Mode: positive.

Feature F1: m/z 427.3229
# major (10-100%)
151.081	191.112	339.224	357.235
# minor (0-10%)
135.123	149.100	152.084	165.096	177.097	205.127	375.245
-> Ion C28H43O3+, likely [M+H]+ of C28H42O3; structure open. Much of the strong signal is not assigned to this ion. RT = 7.2 min

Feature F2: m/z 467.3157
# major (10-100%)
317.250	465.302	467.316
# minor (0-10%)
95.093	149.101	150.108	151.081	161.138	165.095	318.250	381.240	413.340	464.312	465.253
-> Ion formula probably C28H44NaO4+. A better scan would help confirm this. RT = 7.3 min

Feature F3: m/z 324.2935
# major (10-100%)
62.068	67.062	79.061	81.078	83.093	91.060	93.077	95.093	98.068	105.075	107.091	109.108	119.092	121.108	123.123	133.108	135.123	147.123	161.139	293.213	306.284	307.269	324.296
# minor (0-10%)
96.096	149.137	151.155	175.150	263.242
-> Ion formula probably C20H38NO2+. A better scan would help confirm this. Much of the strong signal is not assigned to this ion. RT = 7.3 min

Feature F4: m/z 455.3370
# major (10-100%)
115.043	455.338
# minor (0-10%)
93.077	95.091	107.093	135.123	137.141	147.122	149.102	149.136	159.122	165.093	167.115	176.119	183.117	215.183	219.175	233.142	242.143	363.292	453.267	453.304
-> Ion formula probably C24H48NaO6+. A better scan would help confirm this. RT = 7.3 min

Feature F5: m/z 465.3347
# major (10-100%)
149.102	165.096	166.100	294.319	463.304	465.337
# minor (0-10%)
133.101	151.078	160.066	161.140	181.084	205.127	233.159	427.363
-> Ion formula probably C29H46NaO3+. Another ion of the same compound would help confirm this. Much of the strong signal is not assigned to this ion. RT = 7.4 min

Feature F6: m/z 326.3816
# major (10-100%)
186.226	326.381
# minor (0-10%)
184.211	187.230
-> Ion formula probably C22H48N+. A better scan would help confirm this. RT = 7.4 min

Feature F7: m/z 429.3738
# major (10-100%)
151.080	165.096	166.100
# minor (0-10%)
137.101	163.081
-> Ion formula probably C29H49O2+. A better scan would help confirm this. Much of the strong signal is not assigned to this ion. RT = 7.4 min

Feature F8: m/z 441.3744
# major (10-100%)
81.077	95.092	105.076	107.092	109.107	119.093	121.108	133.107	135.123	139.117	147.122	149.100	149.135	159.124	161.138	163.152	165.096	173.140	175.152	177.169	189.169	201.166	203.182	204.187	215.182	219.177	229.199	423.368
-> Ion formula probably C30H49O2+. Much of the strong signal is not assigned to this ion. RT = 7.6 min

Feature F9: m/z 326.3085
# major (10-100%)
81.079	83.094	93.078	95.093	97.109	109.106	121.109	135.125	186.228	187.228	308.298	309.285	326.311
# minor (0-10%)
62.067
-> Ion formula probably C20H40NO2+. RT = 7.7 min

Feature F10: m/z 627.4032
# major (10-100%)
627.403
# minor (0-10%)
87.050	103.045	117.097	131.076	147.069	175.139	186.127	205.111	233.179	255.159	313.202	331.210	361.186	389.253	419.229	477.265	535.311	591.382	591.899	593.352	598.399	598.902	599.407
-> Losses from the precursor: CO to 599.407, 2 H2O to 591.382. No confident formula. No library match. RT = 7.7 min

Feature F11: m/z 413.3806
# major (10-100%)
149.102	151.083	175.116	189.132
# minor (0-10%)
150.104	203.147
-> Ion formula probably C29H49O+. A better scan would help confirm this. Much of the strong signal is not assigned to this ion. RT = 7.9 min

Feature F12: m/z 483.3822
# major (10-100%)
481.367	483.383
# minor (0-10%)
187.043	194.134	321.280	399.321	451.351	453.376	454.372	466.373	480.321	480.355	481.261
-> Ion formula probably C30H52NaO3+. A better scan would help confirm this. RT = 8.0 min

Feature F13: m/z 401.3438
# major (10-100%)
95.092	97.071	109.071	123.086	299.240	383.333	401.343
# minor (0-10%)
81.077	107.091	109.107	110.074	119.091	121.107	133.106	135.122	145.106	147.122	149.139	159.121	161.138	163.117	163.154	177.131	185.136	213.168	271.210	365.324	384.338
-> Ion C27H45O2+, likely [M+H]+ of C27H44O2; structure open. Much of the strong signal is not assigned to this ion. RT = 8.1 min

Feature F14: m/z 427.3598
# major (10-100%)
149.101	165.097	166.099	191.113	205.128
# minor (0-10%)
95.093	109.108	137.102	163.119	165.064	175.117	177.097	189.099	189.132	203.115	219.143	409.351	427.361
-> Ion formula probably C29H47O2+. A better scan would help confirm this. Much of the strong signal is not assigned to this ion. RT = 8.2 min

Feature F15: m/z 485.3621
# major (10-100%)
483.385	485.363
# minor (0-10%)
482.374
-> The ion is C29H50NaO4+. Another ion of the same compound would help confirm this. RT = 8.2 min

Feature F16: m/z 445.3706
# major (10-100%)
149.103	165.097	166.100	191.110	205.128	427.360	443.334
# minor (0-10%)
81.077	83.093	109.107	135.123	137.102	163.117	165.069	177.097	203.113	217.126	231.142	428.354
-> Ion formula probably C29H49O3+. A better scan would help confirm this. Much of the strong signal is not assigned to this ion. RT = 8.2 min

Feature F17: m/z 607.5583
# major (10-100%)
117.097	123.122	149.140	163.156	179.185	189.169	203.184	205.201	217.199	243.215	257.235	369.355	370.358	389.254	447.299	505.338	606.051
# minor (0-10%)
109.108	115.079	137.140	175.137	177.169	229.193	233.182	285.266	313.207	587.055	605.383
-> Small ions: 163.156 C6H19N4O+, 149.140 C5H17N4O+. No confident formula. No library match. RT = 8.3 min

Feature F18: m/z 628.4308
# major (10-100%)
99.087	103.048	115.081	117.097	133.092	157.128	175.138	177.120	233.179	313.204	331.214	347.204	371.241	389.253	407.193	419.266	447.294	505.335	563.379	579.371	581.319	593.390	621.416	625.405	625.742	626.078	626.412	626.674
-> Reads as siloxane background ion. A better scan would help confirm this. RT = 8.9 min

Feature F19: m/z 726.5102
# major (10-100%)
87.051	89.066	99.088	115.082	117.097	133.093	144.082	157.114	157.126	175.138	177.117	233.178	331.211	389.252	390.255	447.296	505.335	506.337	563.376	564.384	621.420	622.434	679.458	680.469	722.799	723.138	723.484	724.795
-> Losses from the precursor: C2H6O to 680.469. Small ions: 144.082 C10H10N+. No confident formula. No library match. RT = 9.2 min

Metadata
Species: Mus musculus
Instrument: impact
This injection: infection phase: post; material: feces; treatment: uninfected control; time: day 7 post-infection; extract: 50% methanol; method: LC-MS C18 positive ESI, maXis Impact; latitude and longitude as deposited: 32.84 N, 117.26 W; health: healthy
Repository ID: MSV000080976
